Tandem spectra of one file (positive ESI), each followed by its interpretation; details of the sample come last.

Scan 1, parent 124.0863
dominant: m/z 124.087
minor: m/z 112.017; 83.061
Best ion formula, uncertain: C6H10N3+. A better scan would help confirm this. Retention time: 665 s.
Peaks: 83.061 C4H7N2+ (C2H3N lost) | 124.087 C6H10N3+ (precursor)

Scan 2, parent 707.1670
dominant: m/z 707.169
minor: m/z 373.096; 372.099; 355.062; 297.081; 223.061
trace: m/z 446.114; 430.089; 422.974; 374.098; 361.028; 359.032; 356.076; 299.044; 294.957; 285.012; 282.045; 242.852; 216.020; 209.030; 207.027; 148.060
Formula: undetermined. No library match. Retention time: 710 s.

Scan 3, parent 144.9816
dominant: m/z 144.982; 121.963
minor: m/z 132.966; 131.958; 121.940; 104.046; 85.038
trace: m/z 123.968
Likely inorganic or metal-containing ion. A better scan would help confirm this. Retention time: 749 s.

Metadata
MS platform: maXis
Study design: Standards and controls accompanying a study of the metabolome of Belizean sediment. The runs include pure compound standards, a resin blank and sediment extracts made with different solvents.
This injection: method: maXis; material: erucamide; run type: standard
Title: Standards and Controls Relating to Belizean Sediment Metabolome Analysis
Accession: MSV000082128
